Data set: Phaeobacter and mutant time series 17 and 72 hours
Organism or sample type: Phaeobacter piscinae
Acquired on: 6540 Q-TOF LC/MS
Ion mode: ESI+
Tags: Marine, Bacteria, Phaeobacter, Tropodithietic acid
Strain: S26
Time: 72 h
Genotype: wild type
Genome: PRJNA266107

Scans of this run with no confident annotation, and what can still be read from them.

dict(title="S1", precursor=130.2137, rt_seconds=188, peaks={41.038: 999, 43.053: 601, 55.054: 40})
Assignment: Unknown.

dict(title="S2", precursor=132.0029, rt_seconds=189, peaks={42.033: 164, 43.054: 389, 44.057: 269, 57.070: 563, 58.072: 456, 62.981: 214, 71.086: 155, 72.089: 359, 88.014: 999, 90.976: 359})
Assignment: Likely salt cluster ion: C3H4NO2Na2+. A better scan would help confirm this. (p = 0.95)

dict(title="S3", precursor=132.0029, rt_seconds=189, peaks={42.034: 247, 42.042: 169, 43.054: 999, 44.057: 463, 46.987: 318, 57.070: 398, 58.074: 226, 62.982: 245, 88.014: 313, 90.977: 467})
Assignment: Likely salt cluster ion: C3H4NO2Na2+. A better scan would help confirm this. (p = 0.95)

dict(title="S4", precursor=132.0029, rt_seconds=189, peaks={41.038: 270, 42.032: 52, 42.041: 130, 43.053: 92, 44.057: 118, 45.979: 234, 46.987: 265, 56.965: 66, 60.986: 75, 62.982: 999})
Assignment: Likely inorganic or metal-containing ion. (p = 0.80)

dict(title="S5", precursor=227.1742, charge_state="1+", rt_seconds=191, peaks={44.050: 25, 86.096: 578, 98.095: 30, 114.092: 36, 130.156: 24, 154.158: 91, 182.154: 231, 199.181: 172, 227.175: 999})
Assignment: Tentatively Cyclo(L-leucyl-leucyl), CC(C)CC1NC(=O)C(CC(C)C)NC1=O or a related isomer (C12H22N2O2, [M+H]+). Likely class: Carboxylic acids and derivatives. (p = 0.50).
Chance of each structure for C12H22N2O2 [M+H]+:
  0.50 Cyclo(L-leucyl-leucyl), CC(C)CC1NC(=O)C(CC(C)C)NC1=O
  0.04 Cyclo-(Leu-Ile), CCC(C)C1N=C(O)C(CC(C)C)N=C1O
  0.46 not listed
Assigned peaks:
  44.050 C2H6N+
  86.096 C5H12N+
  114.092 C6H12NO+
  154.158 C10H20N+ (loss of C2H3NO2)
  182.154 C11H20NO+ (loss of CH3NO)
  199.181 C11H23N2O+ (loss of CO)
  227.175 precursor

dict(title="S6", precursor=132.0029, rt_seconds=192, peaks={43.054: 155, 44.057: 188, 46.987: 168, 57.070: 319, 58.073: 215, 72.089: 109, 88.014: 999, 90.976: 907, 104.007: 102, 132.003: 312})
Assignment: Likely salt cluster ion: C3H4NO2Na2+. A better scan would help confirm this. (p = 0.94)

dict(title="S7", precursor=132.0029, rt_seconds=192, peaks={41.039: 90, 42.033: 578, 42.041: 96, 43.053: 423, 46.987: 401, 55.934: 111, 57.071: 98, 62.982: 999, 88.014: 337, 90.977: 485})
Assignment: Likely inorganic or metal-containing ion. (p = 0.80)

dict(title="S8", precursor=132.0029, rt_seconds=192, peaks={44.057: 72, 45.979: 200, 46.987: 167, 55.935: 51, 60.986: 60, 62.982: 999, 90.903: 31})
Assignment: Likely inorganic or metal-containing ion. (p = 0.80)

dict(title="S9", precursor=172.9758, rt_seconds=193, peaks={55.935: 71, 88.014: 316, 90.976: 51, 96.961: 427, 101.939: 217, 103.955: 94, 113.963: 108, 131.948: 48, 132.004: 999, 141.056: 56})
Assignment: Likely inorganic or metal-containing ion. (p = 0.80)

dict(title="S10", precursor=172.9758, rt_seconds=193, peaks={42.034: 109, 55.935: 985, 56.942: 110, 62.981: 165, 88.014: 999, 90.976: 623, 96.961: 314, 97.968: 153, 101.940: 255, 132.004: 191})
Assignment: Likely inorganic or metal-containing ion. (p = 0.80)

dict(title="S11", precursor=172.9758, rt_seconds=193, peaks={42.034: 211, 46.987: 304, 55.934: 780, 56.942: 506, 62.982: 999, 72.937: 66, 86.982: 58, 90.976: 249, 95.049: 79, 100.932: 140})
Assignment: Likely inorganic or metal-containing ion. (p = 0.80)

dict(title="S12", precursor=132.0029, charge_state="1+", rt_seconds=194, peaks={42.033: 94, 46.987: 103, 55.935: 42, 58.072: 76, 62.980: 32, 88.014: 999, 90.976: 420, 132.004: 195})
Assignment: Likely salt cluster ion: C3H4NO2Na2+. A better scan would help confirm this. (p = 0.95)

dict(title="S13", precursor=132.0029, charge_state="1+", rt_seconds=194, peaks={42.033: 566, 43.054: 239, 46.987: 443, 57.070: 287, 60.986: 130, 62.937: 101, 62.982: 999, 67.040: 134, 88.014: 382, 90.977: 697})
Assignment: Likely inorganic or metal-containing ion. (p = 0.80)

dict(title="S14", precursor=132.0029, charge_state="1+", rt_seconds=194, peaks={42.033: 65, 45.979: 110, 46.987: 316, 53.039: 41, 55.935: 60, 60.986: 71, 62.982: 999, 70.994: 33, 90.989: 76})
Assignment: Likely inorganic or metal-containing ion. (p = 0.80)

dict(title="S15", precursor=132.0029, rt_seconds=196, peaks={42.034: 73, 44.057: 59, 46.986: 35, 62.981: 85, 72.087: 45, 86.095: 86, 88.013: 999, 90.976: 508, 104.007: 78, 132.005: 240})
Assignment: Likely salt cluster ion: C3H4NO2Na2+. A better scan would help confirm this. (p = 0.94)
